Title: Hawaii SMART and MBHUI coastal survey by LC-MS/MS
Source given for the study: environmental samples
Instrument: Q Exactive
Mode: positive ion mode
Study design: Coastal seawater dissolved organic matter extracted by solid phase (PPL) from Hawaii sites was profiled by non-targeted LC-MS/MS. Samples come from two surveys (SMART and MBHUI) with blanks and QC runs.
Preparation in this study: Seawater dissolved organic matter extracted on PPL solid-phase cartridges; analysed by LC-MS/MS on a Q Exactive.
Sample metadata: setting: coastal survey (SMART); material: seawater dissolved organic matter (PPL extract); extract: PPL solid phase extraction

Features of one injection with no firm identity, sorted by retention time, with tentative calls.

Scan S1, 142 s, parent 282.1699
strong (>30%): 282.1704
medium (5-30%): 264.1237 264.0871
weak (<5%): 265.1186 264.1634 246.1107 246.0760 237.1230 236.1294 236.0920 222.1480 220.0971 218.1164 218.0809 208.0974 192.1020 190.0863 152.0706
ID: Ion C15H24NO4+, likely [M+H]+ of C15H23NO4; structure open.

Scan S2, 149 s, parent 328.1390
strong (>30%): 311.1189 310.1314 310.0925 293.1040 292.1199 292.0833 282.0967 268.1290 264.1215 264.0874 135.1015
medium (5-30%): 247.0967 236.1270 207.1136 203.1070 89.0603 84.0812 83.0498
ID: Neutral losses: H2O + NH3 to 293.1040, 2 H2O to 292.1199. Low-mass fragments fit 135.1015 C6H15O3+, 89.0603 C4H9O2+, 84.0812 C5H10N+, 83.0498 C5H7O+.

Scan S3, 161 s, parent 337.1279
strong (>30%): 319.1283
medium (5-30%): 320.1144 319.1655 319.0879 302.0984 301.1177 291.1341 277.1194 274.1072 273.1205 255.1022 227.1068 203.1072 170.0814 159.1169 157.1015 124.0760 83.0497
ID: Best ion formula, uncertain: C17H21O7+. This spectrum alone may not be enough to confirm it.

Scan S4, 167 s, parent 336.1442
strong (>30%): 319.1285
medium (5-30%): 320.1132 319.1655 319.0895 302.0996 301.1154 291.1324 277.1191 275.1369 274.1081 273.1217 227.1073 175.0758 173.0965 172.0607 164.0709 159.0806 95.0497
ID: Reads as metal adduct ion.

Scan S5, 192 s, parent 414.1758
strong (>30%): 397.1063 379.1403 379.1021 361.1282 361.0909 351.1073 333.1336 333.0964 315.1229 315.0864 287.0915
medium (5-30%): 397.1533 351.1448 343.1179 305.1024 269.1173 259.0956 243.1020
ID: Ion C19H28NO9+, likely [M+NH4]+ of C19H24O9; structure open.
Peak assignments: 379.1403 = C19H23O8+ loss of H2O + NH3 | 361.1282 = C19H21O7+ loss of 2 H2O + NH3 | 351.1448 = C18H23O7+ loss of CH5NO2 | 351.1073 = C17H19O8+ loss of C2H9NO | 343.1179 = C19H19O6+ loss of H9NO3 | 333.1336 = C18H21O6+ loss of CH7NO3 | 315.1229 = C18H19O5+ loss of CH9NO4 | 315.0864 = C17H15O6+ loss of C2H13NO3 | 305.1024 = C16H17O6+ | 287.0915 = C16H15O5+ | 269.1173 = C17H17O3+

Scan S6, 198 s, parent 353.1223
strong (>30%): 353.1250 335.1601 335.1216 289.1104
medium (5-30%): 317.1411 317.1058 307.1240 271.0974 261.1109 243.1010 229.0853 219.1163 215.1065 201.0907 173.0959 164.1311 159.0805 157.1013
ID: Reads as calcium adduct ion (CaC15H25N2O3S+).

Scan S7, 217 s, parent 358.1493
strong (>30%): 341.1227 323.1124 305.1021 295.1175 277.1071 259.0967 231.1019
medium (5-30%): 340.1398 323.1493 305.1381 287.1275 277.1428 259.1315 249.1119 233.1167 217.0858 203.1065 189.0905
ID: Ion C16H24NO8+, likely [M+NH4]+ of C16H20O8; structure open.
Peak assignments: 340.1398 = C16H22NO7+ loss of H2O | 305.1021 = C16H17O6+ loss of 2 H2O + NH3 | 295.1175 = C15H19O6+ loss of CH5NO2 | 277.1071 = C15H17O5+ loss of CH7NO3 | 259.0967 = C15H15O4+ loss of CH9NO4 | 231.1019 = C14H15O3+ | 217.0858 = C13H13O3+ | 203.1065 = C13H15O2+

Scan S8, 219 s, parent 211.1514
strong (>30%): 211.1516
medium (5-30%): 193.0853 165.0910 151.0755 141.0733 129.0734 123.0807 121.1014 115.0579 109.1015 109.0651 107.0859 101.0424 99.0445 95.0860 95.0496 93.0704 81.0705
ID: The ion is C13H23S+. A better scan would help confirm this.
Peak assignments: 211.1516 = precursor | 141.0733 = C8H13S+ loss of C5H10 | 129.0734 = C7H13S+ loss of C6H10 | 121.1014 = C9H13+ loss of C4H10S | 115.0579 = C6H11S+ loss of C7H12 | 109.1015 = C8H13+ | 107.0859 = C8H11+ | 101.0424 = C5H9S+ | 95.0860 = C7H11+ | 93.0704 = C7H9+ | 81.0705 = C6H9+

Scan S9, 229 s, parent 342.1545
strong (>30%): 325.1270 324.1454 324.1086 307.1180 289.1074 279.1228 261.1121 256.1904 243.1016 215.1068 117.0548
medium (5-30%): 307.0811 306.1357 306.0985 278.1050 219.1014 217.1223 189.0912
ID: Neutral losses: H2O to 324.1454, H2O + NH3 to 307.1180. Low-mass fragments fit 117.0548 C5H9O3+.

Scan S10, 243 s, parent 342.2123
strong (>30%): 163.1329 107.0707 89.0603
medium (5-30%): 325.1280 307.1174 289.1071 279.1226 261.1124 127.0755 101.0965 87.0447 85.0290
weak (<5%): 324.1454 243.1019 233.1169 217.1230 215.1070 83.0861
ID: [M+NH4]+ of C14H28O8; a weak lead is CCCCOCCOCCOC1OC(CO)C(O)C(O)C1O or something close to it.
Peak assignments: 163.1329 = C8H19O3+ | 127.0755 = C7H11O2+ | 107.0707 = C4H11O3+ | 101.0965 = C6H13O+ | 89.0603 = C4H9O2+ | 87.0447 = C4H7O2+ | 85.0290 = C4H5O2+
Structure candidates for C14H28O8 [M+NH4]+, most likely first: CCCCOCCOCCOC1OC(CO)C(O)C(O)C1O, p=0.55 | not listed, p=0.45

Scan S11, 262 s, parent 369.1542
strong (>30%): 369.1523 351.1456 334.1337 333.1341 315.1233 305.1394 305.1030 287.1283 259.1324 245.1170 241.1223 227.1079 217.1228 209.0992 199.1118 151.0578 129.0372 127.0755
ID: The ion is C18H25O8+. This ion alone may not settle the call.
Peak assignments: 369.1523 = precursor | 351.1456 = C18H23O7+ loss of H2O | 333.1341 = C18H21O6+ loss of 2 H2O | 315.1233 = C18H19O5+ loss of 3 H2O | 305.1394 = C17H21O5+ loss of CH2O2 + H2O | 305.1030 = C16H17O6+ loss of C2H8O2 | 287.1283 = C17H19O4+ loss of CH6O4 | 241.1223 = C16H17O2+ | 227.1079 = C15H15O2+ | 217.1228 = C14H17O2+ | 199.1118 = C14H15O+ | 127.0755 = C7H11O2+

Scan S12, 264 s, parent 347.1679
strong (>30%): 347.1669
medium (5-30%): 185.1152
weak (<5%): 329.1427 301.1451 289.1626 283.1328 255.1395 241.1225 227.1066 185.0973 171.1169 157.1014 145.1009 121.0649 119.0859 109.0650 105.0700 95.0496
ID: Best ion formula, uncertain: C14H28NaO8+. This ion alone may not settle the call.
Peak assignments: 347.1669 = precursor | 289.1626 = C12H26NaO6+ loss of C2H2O2 | 185.1152 = C8H18NaO3+ | 185.0973 = C13H13O+ | 171.1169 = C13H15+ | 157.1014 = C12H13+ | 145.1009 = C11H13+ | 121.0649 = C8H9O+ | 119.0859 = C9H11+ | 109.0650 = C7H9O+ | 105.0700 = C8H9+ | 95.0496 = C6H7O+

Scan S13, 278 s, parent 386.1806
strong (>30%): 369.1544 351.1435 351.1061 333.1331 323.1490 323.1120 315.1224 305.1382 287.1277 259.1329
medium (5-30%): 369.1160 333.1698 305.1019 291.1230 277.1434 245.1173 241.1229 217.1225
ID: Ion C18H28NO8+, likely [M+NH4]+ of C18H24O8; structure open.
Peak assignments: 369.1544 = C18H25O8+ loss of NH3 | 333.1331 = C18H21O6+ loss of 2 H2O + NH3 | 323.1490 = C17H23O6+ loss of CH5NO2 | 305.1019 = C16H17O6+ loss of C2H11NO2 | 291.1230 = C16H19O5+ loss of C2H9NO3 | 287.1277 = C17H19O4+ loss of CH9NO4 | 277.1434 = C16H21O4+ | 259.1329 = C16H19O3+ | 245.1173 = C15H17O3+ | 241.1229 = C16H17O2+ | 217.1225 = C14H17O2+

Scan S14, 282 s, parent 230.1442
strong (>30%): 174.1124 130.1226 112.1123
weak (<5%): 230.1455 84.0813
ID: Not annotated.

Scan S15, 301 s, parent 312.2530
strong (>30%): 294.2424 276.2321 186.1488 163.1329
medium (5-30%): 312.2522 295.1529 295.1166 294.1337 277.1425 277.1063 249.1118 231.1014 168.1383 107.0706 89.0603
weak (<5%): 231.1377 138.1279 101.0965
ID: Ion C18H34NO3+, likely [M+H]+ of C18H33NO3; structure open.
Peak assignments: 312.2522 = precursor | 276.2321 = C18H30NO+ loss of 2 H2O | 186.1488 = C10H20NO2+ | 168.1383 = C10H18NO+ | 163.1329 = C8H19O3+ | 138.1279 = C9H16N+ | 107.0706 = C4H11O3+ | 101.0965 = C6H13O+

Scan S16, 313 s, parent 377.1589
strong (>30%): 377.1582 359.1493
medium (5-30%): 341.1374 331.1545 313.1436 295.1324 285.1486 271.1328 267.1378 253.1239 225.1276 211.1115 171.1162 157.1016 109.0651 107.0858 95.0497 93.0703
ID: Neutral losses: H2O to 359.1493, CH2O2 to 331.1545, CH2O2 + H2O to 313.1436. Low-mass fragments fit 157.1016 C12H13+, 109.0651 C7H9O+, 107.0858 C8H11+, 95.0497 C6H7O+, 93.0703 C7H9+.

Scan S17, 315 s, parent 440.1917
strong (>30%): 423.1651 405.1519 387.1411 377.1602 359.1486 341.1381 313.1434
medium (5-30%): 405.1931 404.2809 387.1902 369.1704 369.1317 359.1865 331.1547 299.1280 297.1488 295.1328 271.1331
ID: The ion is C21H30NO9+.

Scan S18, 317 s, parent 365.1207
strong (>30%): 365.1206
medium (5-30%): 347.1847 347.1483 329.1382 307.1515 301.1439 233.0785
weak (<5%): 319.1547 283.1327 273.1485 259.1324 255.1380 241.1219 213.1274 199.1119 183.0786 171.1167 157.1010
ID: Reads as calcium adduct ion (CaC16H25N2O3S+).

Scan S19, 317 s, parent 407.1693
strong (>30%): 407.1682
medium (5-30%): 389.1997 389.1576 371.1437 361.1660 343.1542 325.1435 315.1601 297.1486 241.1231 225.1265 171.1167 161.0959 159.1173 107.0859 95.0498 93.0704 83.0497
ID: Ion C21H27O8+, likely [M+H]+ of C21H26O8; structure open.
Peak assignments: 407.1682 = precursor | 361.1660 = C20H25O6+ loss of CH2O2 | 343.1542 = C20H23O5+ loss of CH2O2 + H2O | 325.1435 = C20H21O4+ loss of CH6O4 | 315.1601 = C19H23O4+ loss of C2H4O4 | 297.1486 = C19H21O3+ | 241.1231 = C16H17O2+ | 171.1167 = C13H15+ | 161.0959 = C11H13O+ | 159.1173 = C12H15+ | 107.0859 = C8H11+ | 95.0498 = C6H7O+ | 93.0704 = C7H9+ | 83.0497 = C5H7O+

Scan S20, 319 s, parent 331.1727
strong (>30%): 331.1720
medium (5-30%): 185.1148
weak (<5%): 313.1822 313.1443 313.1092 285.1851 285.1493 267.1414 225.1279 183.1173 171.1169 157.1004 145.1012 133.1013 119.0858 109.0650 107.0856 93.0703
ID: Ion C14H28NaO7+, likely [M+Na]+ of C14H28O7; structure open. This ion alone may not settle the call.
Peak assignments: 331.1720 = precursor | 185.1148 = C8H18NaO3+ | 171.1169 = C13H15+ | 145.1012 = C11H13+ | 133.1013 = C10H13+ | 119.0858 = C9H11+ | 109.0650 = C7H9O+ | 107.0856 = C8H11+ | 93.0703 = C7H9+

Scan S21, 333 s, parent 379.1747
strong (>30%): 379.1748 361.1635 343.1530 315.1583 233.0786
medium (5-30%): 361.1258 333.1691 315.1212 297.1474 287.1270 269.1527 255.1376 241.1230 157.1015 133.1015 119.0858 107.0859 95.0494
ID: The ion is C20H27O7+. A better scan would help confirm this.

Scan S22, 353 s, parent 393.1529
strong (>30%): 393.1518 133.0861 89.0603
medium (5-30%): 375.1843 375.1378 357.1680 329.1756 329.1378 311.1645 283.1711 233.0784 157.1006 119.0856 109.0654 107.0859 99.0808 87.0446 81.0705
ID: Neutral losses: CH2O2 + H2O to 329.1378. Low-mass fragments fit 133.0861 C6H13O3+, 119.0856 C9H11+, 109.0654 C7H9O+, 107.0859 C8H11+, 99.0808 C6H11O+, 89.0603 C4H9O2+, 87.0446 C4H7O2+, 81.0705 C6H9+.

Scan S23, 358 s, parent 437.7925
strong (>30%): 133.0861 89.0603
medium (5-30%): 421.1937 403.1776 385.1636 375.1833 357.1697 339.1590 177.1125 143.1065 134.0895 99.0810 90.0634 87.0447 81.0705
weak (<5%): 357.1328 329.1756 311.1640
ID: Low-mass fragments fit 133.0861 C6H13O3+, 99.0810 C6H11O+, 89.0603 C4H9O2+, 87.0447 C4H7O2+, 81.0705 C6H9+.

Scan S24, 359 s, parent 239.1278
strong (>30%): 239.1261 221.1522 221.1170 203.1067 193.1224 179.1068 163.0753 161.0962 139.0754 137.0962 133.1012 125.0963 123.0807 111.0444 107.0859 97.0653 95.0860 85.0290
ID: Neutral losses: H2O to 221.1170, CH2O2 to 193.1224, C2H4O2 to 179.1068, C5H8O4 to 107.0859. Tentative formulas, best first: C13H19O4+ 0.96. The first would be C13H18O4 as [M+H]+. Under C13H19O4+: fragment formulas: 221.1170 C13H17O3+, 203.1067 C13H15O2+, 193.1224 C12H17O2+, 179.1068 C11H15O2+, 163.0753 C10H11O2+, 161.0962 C11H13O+, 139.0754 C8H11O2+, 137.0962 C9H13O+, 133.1012 C10H13+, 125.0963 C8H13O+, 123.0807 C8H11O+, 111.0444 C6H7O2+, 107.0859 C8H11+, 97.0653 C6H9O+, 95.0860 C7H11+, 85.0290 C4H5O2+. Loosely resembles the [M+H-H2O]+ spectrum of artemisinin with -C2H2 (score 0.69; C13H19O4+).

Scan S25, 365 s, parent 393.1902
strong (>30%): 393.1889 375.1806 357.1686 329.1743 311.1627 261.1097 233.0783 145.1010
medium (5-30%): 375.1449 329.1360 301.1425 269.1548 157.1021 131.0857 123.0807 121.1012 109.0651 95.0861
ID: Best ion formula, uncertain: C21H29O7+.
